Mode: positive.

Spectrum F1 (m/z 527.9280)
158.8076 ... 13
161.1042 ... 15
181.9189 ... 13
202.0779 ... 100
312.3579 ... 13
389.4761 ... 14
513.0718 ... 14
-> Not annotated. tR 22.3 min. CE 21.

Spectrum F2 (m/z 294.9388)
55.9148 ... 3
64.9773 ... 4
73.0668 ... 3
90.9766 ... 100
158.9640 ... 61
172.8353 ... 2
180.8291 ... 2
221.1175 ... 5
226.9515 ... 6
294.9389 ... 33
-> Likely inorganic or metal-containing ion. Confidence 0.80. tR 22.1 min. CE 21.

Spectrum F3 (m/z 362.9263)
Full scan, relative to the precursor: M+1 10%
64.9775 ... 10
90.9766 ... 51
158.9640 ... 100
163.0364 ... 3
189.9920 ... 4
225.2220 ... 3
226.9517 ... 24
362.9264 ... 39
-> Reads as salt cluster ion (C5H5O10Na6+). Confidence 0.94. tR 22.0 min. CE 21.

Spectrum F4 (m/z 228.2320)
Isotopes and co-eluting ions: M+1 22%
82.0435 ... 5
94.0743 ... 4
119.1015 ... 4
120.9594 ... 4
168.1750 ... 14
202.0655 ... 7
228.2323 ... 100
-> Composition C14H30NO+; not identified further. A better scan would help confirm this. tR 22.1 min. CE 21.

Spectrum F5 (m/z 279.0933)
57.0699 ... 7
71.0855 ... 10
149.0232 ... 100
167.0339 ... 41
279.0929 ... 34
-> Unknown. The spectrum may be mixed. tR 22.1 min. CE 21.

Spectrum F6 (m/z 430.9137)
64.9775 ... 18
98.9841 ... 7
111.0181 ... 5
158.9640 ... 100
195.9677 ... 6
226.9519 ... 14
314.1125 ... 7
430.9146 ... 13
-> Likely inorganic or metal-containing ion. A better scan would help confirm this. Confidence 0.78. The spectrum may be mixed. tR 22.1 min. CE 21.

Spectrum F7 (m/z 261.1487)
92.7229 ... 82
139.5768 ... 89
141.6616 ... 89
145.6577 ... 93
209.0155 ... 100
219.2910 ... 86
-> Ion formula probably C16H21O3+. Another ion of the same compound would help confirm this. tR 22.1 min. CE 21.

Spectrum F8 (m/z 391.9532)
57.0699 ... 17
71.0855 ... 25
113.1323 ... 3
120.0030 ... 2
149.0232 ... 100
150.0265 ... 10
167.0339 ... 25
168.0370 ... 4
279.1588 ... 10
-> Unknown. The spectrum may be mixed. tR 22.2 min. CE 21.

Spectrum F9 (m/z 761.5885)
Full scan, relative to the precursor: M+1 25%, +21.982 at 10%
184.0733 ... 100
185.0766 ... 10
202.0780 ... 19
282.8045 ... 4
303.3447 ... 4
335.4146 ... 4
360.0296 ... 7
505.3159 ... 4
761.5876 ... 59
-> Lipid PC 34:1 (C42H82NO8P, [M+H]+); chains and positions are not fixed. The selected precursor is its M+1 isotope peak. Confidence 0.90. tR 22.3 min. CE 21.

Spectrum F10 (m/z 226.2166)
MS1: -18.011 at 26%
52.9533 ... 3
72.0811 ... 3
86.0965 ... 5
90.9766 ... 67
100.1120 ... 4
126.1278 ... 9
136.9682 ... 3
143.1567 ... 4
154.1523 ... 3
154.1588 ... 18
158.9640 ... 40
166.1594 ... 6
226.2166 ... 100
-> Composition C14H28NO+; not identified further. A better scan would help confirm this. tR 22.1 min. CE 21.

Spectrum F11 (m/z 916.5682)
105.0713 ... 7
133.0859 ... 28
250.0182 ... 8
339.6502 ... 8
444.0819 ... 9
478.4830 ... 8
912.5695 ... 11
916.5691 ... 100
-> Ion formula probably C40H86NO21+. A better scan would help confirm this. tR 22.0 min. CE 21.

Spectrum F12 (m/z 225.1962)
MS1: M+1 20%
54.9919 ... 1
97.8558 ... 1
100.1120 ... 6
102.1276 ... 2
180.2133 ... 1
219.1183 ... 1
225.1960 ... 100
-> [M+H]+ of C13H24N2O; best candidate, uncertain: Dicyclohexylurea, O=C(NC1CCCCC1)NC1CCCCC1. Confidence 0.52. tR 22.2 min. CE 21.
Fragment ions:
  100.1120 C6H14N+
  102.1276 C6H16N+
  225.1960 C13H25N2O+ precursor
Candidates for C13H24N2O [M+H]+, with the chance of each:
  Dicyclohexylurea, O=C(NC1CCCCC1)NC1CCCCC1 (0.52)
  none of these (0.48)

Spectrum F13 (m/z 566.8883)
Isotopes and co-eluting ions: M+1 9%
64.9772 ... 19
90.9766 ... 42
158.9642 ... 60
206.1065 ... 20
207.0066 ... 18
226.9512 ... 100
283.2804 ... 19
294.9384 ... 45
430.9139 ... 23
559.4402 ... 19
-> Likely inorganic or metal-containing ion. Confidence 0.80. tR 22.1 min. CE 21.

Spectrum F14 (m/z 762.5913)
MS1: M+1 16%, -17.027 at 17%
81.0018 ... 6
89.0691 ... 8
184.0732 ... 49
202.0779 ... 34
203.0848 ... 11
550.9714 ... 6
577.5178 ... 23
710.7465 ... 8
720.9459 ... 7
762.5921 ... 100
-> Probably PC 34:1, C42H82NO8P, as [M+H]+. The selected precursor is its M+2 isotope peak. Confidence 0.87. tR 22.3 min. CE 21.

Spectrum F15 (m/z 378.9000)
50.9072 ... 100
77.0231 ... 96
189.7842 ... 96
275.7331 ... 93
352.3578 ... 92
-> Likely inorganic or metal-containing ion. Confidence 0.65. tR 22.3 min. CE 21.

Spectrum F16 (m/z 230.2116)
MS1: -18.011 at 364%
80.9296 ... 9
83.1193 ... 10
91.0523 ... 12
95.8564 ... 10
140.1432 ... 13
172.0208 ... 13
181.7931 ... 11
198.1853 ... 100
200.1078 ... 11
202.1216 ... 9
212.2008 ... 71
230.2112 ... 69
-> Composition C13H28NO2+; not identified further. A better scan would help confirm this. Confidence 0.97. tR 22.2 min. CE 21.
Fragment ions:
  140.1432 C9H18N+
  198.1853 C12H24NO+
  212.2008 C13H26NO+
  230.2112 C13H28NO2+ precursor

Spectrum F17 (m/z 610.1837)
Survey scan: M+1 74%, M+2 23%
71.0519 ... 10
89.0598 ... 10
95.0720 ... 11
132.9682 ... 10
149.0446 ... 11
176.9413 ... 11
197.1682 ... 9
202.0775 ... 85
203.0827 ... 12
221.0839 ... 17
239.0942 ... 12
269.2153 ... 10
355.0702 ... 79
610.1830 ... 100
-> Likely siloxane background ion. Confidence 0.95. tR 22.3 min. CE 21.

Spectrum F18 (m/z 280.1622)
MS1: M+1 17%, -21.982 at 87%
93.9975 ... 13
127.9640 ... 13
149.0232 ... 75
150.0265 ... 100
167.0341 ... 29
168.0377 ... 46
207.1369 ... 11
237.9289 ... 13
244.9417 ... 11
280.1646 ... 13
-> Composition C16H23O4+; not identified further. The selected precursor is its M+1 isotope peak. tR 22.0 min. CE 21.

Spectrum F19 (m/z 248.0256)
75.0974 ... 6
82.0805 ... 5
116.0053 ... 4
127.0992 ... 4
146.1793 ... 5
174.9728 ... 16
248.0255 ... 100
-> Ion formula probably C8H11ClN3O2S+. A better scan would help confirm this. tR 22.3 min. CE 21.

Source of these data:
Organism or sample type: Homo sapiens; human cytomegalovirus
Acquired on: Thermo Orbitrap Exploris 240
Material: cultured primary fibroblast cells
Strain: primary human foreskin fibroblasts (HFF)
Dose: 100 ug/mL
Treatment: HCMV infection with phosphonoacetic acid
Time: 72 hours post infection
Method: positive mode, reversed phase C18
Title: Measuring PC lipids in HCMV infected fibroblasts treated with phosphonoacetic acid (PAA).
